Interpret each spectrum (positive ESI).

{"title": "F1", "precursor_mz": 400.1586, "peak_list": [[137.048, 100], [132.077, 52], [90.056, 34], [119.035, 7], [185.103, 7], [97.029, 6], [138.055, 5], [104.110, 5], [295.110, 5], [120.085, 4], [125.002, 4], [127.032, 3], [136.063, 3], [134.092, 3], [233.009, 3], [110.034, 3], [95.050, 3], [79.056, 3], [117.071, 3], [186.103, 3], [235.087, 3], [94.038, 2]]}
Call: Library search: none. Formula: undetermined. Low-mass fragments fit 104.110 C5H14NO+, 90.056 C3H8NO2+. tR 44 s.

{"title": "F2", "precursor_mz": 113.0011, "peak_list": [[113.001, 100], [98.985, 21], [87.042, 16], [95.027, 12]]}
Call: Composition CH6O4P+; not identified further. This scan alone may not settle the call. tR 37 s.

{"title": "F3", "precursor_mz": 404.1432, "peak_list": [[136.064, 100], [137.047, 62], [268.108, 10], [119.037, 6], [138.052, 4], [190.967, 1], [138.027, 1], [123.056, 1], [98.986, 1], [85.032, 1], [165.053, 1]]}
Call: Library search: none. Candidate ion formulas, none certain: C12H27N3O10P+ (93% of fragment height). tR 31 s.

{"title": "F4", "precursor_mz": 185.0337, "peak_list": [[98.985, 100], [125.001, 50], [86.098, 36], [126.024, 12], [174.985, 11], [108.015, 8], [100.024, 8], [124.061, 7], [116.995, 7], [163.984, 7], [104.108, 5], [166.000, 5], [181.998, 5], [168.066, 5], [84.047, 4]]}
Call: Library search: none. Formula: undetermined. tR 23 s.

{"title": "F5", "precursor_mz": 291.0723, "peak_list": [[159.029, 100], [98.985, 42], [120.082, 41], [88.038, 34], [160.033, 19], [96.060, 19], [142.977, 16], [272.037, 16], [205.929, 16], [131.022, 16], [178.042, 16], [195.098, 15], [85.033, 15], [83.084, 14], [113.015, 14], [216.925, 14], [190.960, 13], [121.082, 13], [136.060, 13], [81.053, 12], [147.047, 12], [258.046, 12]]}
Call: [M+Na]+ of C10H12N4O5; best candidate, uncertain: Inosine, O=c1nc[nH]c2c1ncn2C1OC(CO)C(O)C1O. This scan alone may not settle the call. Confidence 0.62. tR 34 s.
Annotated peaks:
  120.082 = C8H10N+ (C2H2N3NaO5 lost)
Ranked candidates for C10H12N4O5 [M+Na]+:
  Inosine, O=c1nc[nH]c2c1ncn2C1OC(CO)C(O)C1O, p=62%
  Allopurinol riboside, OCC1OC(n2ncc3c(O)ncnc32)C(O)C1O, p=3%
  something else, p=35%

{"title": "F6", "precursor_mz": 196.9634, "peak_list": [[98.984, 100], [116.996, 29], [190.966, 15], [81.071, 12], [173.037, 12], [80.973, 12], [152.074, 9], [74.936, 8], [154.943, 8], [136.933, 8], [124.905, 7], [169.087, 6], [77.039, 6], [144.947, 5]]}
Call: Likely inorganic or metal-containing ion. Confidence 0.80. tR 42 s.

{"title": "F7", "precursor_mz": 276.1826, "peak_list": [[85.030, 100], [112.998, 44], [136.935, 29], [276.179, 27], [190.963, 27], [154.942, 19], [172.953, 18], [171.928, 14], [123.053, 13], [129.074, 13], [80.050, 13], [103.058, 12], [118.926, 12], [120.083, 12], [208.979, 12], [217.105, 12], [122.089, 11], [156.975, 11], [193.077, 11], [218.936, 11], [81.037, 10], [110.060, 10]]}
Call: Best ion formula, uncertain: C13H26NO5+. This scan alone may not settle the call. Some main peaks are unassigned, so the spectrum may be mixed. tR 48 s.

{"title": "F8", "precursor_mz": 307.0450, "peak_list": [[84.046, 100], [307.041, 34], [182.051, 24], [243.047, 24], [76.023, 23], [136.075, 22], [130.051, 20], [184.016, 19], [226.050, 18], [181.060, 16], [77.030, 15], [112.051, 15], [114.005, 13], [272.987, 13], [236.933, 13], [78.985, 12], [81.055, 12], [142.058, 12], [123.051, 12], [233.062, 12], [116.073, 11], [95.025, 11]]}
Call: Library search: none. Formula: undetermined. Low-mass fragments fit 116.073 C5H10NO2+, 84.046 C4H6NO+. tR 24 s.

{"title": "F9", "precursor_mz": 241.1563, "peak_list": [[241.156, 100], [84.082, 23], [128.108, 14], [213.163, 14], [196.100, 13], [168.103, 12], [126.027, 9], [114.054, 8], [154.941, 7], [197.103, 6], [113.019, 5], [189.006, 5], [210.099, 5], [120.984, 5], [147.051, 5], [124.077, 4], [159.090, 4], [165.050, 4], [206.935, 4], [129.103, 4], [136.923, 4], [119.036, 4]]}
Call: Ion C12H21N2O3+, likely [M+H]+ of C12H20N2O3; structure open. This scan alone may not settle the call. Confidence 0.71. tR 35 s.
Annotated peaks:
  84.082 = C5H10N+ (C7H11NO3 lost)
  114.054 = C5H8NO2+ (C7H13NO lost)
  124.077 = C7H10NO+ (C5H11NO2 lost)
  128.108 = C7H14NO+ (C5H7NO2 lost)
  129.103 = C6H13N2O+ (C6H8O2 lost)
  168.103 = C9H14NO2+ (C3H7NO lost)
  196.100 = C10H14NO3+ (C2H7N lost)
  213.163 = C11H21N2O2+ (CO lost)
  241.156 = C12H21N2O3+ precursor

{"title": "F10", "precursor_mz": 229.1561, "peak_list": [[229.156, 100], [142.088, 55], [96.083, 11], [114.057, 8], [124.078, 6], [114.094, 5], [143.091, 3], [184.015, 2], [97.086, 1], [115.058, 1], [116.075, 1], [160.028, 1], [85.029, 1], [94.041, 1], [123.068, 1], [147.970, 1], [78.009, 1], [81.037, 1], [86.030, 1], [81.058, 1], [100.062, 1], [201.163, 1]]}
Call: [M]+ of C11H21N2O3; best candidate, uncertain: Tmap, CC(C(=O)N1CCCC1C(=O)[O-])[N+](C)(C)C. Confidence 0.68. tR 21 s.
Annotated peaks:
  96.083 = C6H10N+ (C5H11NO3 lost)
  114.057 = C5H8NO2+ (C6H13NO lost)
  114.094 = C6H12NO+ (C5H9NO2 lost)
  124.078 = C7H10NO+ (C4H11NO2 lost)
  142.088 = C7H12NO2+ (C4H9NO lost)
  229.156 = C11H21N2O3+ precursor
Ranked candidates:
  Tmap, CC(C(=O)N1CCCC1C(=O)[O-])[N+](C)(C)C as [M]+, p=68%
  C[N+](C)(C)CCC(=O)N1CCCC1C(=O)O as [M]+ (in silico), p=3%
  something else, p=29%

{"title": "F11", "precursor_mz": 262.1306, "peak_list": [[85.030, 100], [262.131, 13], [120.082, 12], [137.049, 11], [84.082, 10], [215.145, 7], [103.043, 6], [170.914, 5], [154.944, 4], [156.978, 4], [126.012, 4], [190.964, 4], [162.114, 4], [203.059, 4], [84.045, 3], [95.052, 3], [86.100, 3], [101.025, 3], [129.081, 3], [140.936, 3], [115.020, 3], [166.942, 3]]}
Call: Ion C11H20NO6+, likely [M+H]+ of C11H19NO6; structure open. This scan alone may not settle the call. Confidence 0.76. tR 34 s.
Annotated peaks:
  84.082 = C5H10N+ (C6H10O6 lost)
  85.030 = C4H5O2+ (C7H15NO4 lost)
  120.082 = C8H10N+ (C3H10O6 lost)
  262.131 = C11H20NO6+ precursor

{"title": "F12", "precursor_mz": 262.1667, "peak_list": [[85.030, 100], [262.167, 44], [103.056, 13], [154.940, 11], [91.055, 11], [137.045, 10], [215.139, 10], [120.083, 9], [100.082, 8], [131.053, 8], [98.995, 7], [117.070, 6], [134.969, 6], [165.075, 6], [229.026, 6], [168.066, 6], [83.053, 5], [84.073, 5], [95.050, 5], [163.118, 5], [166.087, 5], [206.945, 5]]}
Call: Composition C12H24NO5+; not identified further. This scan alone may not settle the call. Confidence 0.94. tR 37 s.
Annotated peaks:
  85.030 = C4H5O2+ (C8H19NO3 lost)
  91.055 = C7H7+ (C5H17NO5 lost)
  95.050 = C6H7O+ (C6H17NO4 lost)
  103.056 = C8H7+ (C4H17NO5 lost)
  117.070 = C9H9+ (C3H15NO5 lost)
  120.083 = C8H10N+ (C4H14O5 lost)
  137.045 = C4H9O5+ (C8H15N lost)
  166.087 = C9H12NO2+ (C3H12O3 lost)
  262.167 = C12H24NO5+ precursor

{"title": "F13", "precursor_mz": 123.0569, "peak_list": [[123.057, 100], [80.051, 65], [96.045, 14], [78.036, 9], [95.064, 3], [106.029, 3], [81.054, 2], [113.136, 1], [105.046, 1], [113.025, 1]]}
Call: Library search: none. Formula: undetermined. Precursor loses HNCO to 80.051, CH3NO to 78.036. Low-mass fragments fit 80.051 C5H6N+. tR 21 s.

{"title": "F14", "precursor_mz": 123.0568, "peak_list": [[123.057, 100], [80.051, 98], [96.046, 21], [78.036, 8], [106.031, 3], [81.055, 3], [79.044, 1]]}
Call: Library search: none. Formula: undetermined. Precursor loses HCN to 96.046, HNCO to 80.051. Low-mass fragments fit 80.051 C5H6N+. tR 55 s.

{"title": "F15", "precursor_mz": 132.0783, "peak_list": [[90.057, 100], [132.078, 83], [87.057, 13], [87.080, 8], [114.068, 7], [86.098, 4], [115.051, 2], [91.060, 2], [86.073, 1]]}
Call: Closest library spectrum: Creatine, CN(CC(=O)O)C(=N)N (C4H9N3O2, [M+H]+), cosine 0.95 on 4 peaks; too weak to name it. Candidate ion formulas, none certain: C4H10N3O2+ (87% of fragment height). If right, neutral C4H9N3O2, [M+H]+. If C4H10N3O2+: peaks explained: 114.068 C4H8N3O+, 90.057 C3H8NO2+, 87.057 C3H7N2O+. Precursor loses CH3NO to 87.057. tR 24 s.

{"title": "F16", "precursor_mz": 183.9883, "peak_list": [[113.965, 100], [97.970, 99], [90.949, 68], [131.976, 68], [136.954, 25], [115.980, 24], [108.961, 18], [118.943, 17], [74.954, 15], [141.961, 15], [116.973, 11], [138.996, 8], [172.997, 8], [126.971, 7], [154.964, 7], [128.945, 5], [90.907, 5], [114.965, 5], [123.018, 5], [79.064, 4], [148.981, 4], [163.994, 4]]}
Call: Likely inorganic or metal-containing ion. Confidence 0.80. tR 14 s.

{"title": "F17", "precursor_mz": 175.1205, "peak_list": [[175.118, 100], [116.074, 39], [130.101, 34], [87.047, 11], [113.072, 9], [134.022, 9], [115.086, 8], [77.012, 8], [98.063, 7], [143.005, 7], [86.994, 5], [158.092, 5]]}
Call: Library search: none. Formula: undetermined. Precursor loses CH3NO to 130.101. Low-mass fragments fit 116.074 C5H10NO2+, 98.063 C5H8NO+. tR 22 s.

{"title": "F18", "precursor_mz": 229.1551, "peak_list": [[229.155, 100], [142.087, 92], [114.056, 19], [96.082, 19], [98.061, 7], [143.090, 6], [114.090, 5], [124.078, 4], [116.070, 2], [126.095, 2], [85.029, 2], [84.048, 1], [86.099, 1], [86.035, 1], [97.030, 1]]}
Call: [M]+ of C11H21N2O3; best candidate, uncertain: Tmap, CC(C(=O)N1CCCC1C(=O)[O-])[N+](C)(C)C. Confidence 0.69. tR 53 s.
Annotated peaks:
  96.082 = C6H10N+ (C5H11NO3 lost)
  98.061 = C5H8NO+ (C6H13NO2 lost)
  114.056 = C5H8NO2+ (C6H13NO lost)
  124.078 = C7H10NO+ (C4H11NO2 lost)
  142.087 = C7H12NO2+ (C4H9NO lost)
  229.155 = C11H21N2O3+ precursor
Ranked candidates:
  Tmap, CC(C(=O)N1CCCC1C(=O)[O-])[N+](C)(C)C as [M]+, p=69%
  C[N+](C)(C)CCC(=O)N1CCCC1C(=O)O as [M]+ (in silico), p=3%
  something else, p=28%

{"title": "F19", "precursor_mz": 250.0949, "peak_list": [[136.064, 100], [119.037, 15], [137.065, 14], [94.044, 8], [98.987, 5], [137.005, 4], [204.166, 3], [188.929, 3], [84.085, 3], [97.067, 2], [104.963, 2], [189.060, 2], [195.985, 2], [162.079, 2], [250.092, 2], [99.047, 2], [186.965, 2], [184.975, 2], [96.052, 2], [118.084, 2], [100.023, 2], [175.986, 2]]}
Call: Ion C10H12N5O3+, likely [M+H]+ of C10H11N5O3; structure open. This scan alone may not settle the call. Confidence 0.82. tR 47 s.
Annotated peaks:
  119.037 = C5H3N4+ (C5H9NO3 lost)
  136.064 = C5H6N5+ (C5H6O3 lost)

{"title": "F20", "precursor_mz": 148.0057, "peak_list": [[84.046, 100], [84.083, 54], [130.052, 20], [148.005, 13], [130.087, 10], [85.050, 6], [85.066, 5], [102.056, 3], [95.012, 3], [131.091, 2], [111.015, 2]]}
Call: Likely Homocysteic acid, NC(CCS(=O)(=O)O)C(=O)O (C4H9NO5S, [M+H-2H2O]+). Confidence 0.87. tR 16 s.
Annotated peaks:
  84.046 = C4H6NO+ (O2S lost)
Ranked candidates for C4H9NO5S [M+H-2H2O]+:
  Homocysteic acid, NC(CCS(=O)(=O)O)C(=O)O, p=87%
  something else, p=13%

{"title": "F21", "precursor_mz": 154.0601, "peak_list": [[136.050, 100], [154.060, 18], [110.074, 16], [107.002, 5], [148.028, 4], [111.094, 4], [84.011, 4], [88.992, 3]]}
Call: Composition C6H8N3O2+; not identified further. This scan alone may not settle the call. tR 21 s.

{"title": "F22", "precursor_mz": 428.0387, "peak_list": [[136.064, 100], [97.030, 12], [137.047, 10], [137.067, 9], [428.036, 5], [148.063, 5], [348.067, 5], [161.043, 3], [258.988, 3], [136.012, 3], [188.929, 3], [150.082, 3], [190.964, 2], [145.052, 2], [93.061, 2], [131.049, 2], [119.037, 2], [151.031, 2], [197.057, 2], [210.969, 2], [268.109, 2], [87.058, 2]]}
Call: Likely Adenosine 5'-diphosphate, Nc1ncnc2c1ncn2C1OC(COP(=O)(O)OP(=O)(O)O)C(O)C1O or a close isomer (C10H15N5O10P2, [M+H]+). Class: Purine nucleotides. Confidence 0.79. tR 50 s.
Annotated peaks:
  97.030 = C5H5O2+
Ranked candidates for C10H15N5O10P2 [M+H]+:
  Adenosine 5'-diphosphate, Nc1ncnc2c1ncn2C1OC(COP(=O)(O)OP(=O)(O)O)C(O)C1O, p=32%
  Adenosine 3',5'-diphosphate, Nc1ncnc2c1ncn2C1OC(COP(=O)(O)O)C(OP(=O)(O)O)C1O, p=5%
  something else, p=63%

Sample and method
Organism or sample type: Mus musculus
Acquired on: maXis
Preparation in this study: Two-step extraction: 50% methanol then 3:1 dichloromethane:methanol. Kinetex C8 50x2.1 mm column, water and acetonitrile with 0.1% formic acid, maXis QTOF mass spectrometer.
Health: uninfected control
Material: heart tissue
Project: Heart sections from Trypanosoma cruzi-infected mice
